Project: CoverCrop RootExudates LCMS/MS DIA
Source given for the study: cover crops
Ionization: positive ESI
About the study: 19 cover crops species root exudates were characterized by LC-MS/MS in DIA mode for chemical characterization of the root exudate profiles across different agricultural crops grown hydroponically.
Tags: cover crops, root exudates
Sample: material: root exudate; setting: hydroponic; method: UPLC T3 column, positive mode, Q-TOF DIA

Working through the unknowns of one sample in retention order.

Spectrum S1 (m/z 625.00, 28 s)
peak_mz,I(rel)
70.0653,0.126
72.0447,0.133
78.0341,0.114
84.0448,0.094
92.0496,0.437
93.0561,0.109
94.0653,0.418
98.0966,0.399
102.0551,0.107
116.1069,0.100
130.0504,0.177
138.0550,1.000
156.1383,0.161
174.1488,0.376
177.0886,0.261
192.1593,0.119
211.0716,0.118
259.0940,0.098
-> Reads as inorganic or metal-containing ion. This scan alone may not settle the call. Confidence 0.78.

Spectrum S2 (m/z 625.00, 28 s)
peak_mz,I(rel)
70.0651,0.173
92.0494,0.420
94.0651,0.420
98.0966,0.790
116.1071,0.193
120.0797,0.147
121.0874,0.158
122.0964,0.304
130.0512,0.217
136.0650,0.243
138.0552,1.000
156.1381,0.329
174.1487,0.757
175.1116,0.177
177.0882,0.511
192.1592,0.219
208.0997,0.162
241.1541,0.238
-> Reads as inorganic or metal-containing ion. This scan alone may not settle the call. Confidence 0.78.

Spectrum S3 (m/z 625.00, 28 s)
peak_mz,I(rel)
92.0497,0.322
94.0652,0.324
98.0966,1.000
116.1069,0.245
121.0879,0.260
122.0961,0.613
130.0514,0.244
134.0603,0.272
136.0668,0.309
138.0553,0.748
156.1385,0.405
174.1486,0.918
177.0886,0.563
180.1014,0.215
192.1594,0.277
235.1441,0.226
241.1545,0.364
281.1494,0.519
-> Reads as inorganic or metal-containing ion. This scan alone may not settle the call. Confidence 0.78.

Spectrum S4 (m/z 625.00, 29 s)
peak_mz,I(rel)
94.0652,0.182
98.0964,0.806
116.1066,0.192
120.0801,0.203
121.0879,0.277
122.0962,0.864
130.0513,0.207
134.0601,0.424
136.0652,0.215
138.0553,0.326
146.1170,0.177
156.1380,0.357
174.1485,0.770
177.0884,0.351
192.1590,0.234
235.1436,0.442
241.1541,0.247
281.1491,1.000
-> Reads as inorganic or metal-containing ion. This scan alone may not settle the call. Confidence 0.78.

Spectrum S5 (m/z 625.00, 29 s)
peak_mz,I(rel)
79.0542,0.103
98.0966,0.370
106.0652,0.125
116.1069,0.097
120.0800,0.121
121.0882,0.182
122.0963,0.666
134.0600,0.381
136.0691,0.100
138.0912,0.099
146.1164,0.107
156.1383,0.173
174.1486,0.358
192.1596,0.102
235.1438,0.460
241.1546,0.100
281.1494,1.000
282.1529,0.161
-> Reads as inorganic or metal-containing ion. This scan alone may not settle the call. Confidence 0.78.

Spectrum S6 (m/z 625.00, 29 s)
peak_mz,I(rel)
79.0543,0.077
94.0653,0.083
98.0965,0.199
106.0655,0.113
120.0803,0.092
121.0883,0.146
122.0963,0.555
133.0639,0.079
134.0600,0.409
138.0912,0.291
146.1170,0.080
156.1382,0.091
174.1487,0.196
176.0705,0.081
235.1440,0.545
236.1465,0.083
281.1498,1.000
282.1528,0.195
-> Reads as inorganic or metal-containing ion. This scan alone may not settle the call. Confidence 0.78.

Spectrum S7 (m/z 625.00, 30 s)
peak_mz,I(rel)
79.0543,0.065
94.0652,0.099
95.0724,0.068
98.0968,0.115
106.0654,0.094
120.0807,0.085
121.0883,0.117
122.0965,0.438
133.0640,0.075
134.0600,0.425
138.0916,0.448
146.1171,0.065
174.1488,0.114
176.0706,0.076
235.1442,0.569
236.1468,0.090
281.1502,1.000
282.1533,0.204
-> Reads as inorganic or metal-containing ion. This scan alone may not settle the call. Confidence 0.78.

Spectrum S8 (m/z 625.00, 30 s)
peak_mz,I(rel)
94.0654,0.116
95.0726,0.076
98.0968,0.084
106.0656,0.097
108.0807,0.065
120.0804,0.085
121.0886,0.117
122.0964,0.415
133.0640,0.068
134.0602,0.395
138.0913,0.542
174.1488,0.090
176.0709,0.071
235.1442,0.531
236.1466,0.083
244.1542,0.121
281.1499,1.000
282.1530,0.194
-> Reads as inorganic or metal-containing ion. This scan alone may not settle the call. Confidence 0.78.

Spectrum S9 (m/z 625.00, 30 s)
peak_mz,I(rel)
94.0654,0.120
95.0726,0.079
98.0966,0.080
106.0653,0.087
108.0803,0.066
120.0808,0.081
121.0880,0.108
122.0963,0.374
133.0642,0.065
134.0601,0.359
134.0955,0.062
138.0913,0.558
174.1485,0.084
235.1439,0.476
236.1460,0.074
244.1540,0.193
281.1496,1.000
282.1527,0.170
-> Reads as inorganic or metal-containing ion. This scan alone may not settle the call. Confidence 0.78.

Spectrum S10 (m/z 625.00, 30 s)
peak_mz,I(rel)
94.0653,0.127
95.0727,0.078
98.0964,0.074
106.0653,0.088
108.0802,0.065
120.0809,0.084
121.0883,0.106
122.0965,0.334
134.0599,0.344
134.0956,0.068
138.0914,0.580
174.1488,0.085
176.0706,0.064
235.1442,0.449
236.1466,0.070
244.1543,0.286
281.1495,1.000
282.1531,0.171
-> Reads as inorganic or metal-containing ion. This scan alone may not settle the call. Confidence 0.78.

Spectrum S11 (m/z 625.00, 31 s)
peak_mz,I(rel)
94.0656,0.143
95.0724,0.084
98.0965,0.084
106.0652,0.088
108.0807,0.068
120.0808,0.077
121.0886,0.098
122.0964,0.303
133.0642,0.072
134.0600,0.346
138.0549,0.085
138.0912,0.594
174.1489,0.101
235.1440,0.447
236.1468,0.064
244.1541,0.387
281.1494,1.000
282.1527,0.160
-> Reads as inorganic or metal-containing ion. This scan alone may not settle the call. Confidence 0.78.

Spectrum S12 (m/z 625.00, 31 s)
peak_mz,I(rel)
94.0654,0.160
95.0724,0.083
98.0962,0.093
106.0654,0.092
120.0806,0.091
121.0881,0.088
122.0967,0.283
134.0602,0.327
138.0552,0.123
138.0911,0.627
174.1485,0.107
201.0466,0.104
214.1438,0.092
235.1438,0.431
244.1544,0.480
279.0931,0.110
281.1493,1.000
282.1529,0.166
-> Reads as inorganic or metal-containing ion. This scan alone may not settle the call. Confidence 0.78.

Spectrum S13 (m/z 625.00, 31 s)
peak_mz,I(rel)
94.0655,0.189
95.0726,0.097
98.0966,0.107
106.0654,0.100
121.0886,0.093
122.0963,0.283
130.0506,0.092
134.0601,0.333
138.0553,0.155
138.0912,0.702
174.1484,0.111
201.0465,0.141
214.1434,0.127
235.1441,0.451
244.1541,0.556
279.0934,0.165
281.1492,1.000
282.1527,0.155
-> Reads as inorganic or metal-containing ion. This scan alone may not settle the call. Confidence 0.78.

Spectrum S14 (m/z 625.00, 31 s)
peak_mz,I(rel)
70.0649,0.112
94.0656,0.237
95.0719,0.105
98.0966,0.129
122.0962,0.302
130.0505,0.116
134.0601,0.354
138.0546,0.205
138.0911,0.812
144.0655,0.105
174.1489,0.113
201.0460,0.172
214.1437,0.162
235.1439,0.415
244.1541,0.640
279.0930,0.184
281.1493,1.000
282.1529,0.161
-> Reads as inorganic or metal-containing ion. This scan alone may not settle the call. Confidence 0.78.

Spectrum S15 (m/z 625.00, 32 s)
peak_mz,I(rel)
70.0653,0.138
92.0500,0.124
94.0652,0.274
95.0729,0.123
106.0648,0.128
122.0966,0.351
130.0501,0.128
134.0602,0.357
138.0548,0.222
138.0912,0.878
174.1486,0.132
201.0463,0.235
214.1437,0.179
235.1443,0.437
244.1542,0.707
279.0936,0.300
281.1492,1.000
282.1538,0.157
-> Reads as inorganic or metal-containing ion. This scan alone may not settle the call. Confidence 0.78.

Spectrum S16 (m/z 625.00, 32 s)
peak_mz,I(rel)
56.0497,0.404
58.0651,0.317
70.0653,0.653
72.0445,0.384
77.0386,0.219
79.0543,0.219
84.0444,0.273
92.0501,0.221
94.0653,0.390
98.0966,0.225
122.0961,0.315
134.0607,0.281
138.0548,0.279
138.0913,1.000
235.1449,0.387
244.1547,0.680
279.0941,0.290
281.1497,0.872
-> Reads as inorganic or metal-containing ion. This scan alone may not settle the call. Confidence 0.78.

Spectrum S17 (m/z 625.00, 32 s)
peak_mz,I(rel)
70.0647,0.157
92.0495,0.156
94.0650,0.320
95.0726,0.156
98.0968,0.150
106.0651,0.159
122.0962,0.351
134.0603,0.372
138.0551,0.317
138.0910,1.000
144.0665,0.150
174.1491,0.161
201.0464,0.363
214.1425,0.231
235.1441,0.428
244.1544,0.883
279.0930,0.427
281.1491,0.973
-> Reads as inorganic or metal-containing ion. This scan alone may not settle the call. Confidence 0.78.

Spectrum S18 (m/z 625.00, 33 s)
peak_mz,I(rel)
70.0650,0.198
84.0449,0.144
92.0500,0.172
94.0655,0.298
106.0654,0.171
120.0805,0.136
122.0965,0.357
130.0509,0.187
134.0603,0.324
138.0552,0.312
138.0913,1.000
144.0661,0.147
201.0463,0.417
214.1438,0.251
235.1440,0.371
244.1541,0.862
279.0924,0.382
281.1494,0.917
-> Reads as inorganic or metal-containing ion. This scan alone may not settle the call. Confidence 0.78.

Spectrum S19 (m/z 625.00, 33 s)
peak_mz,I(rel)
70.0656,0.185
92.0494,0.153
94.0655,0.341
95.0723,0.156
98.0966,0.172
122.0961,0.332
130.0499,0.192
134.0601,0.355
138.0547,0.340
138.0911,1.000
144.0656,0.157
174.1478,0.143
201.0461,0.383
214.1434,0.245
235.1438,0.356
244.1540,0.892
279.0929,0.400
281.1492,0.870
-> Reads as inorganic or metal-containing ion. This scan alone may not settle the call. Confidence 0.78.

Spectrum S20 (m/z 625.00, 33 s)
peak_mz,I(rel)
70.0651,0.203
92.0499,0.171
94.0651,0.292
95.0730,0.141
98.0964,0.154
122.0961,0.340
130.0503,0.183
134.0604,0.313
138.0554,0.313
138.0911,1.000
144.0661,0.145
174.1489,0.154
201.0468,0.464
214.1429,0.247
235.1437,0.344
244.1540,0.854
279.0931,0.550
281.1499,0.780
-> Reads as inorganic or metal-containing ion. This scan alone may not settle the call. Confidence 0.78.

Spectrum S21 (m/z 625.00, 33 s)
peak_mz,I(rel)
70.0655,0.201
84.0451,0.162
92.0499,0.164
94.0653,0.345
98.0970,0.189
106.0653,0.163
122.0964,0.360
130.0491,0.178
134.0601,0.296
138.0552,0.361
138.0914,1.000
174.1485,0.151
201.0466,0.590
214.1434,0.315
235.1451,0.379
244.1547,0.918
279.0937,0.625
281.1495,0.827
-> Reads as inorganic or metal-containing ion. This scan alone may not settle the call. Confidence 0.78.

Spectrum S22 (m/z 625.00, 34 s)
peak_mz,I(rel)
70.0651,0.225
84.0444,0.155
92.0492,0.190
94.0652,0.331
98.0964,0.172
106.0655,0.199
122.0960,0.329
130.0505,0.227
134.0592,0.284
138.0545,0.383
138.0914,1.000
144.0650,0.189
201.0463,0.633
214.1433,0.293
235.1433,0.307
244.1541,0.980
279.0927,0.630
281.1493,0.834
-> Reads as inorganic or metal-containing ion. This scan alone may not settle the call. Confidence 0.78.

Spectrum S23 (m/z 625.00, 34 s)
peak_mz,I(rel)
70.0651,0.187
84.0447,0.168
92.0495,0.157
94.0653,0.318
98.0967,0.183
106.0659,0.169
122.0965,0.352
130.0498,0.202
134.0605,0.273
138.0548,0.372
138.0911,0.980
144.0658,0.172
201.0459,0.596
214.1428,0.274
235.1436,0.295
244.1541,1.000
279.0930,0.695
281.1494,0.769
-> Reads as inorganic or metal-containing ion. This scan alone may not settle the call. Confidence 0.78.

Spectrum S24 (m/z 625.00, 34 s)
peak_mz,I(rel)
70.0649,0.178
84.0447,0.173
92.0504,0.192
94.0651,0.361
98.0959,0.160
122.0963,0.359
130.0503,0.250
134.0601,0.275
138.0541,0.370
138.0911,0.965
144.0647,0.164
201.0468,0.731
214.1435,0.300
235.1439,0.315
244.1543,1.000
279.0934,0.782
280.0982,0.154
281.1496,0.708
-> Reads as inorganic or metal-containing ion. This scan alone may not settle the call. Confidence 0.78.

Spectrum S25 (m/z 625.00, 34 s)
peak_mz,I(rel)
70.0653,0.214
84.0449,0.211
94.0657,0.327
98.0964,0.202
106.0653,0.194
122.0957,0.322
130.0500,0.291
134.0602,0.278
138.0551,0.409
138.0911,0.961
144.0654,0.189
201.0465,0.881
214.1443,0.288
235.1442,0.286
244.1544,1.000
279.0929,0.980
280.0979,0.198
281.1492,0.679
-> Reads as inorganic or metal-containing ion. This scan alone may not settle the call. Confidence 0.78.
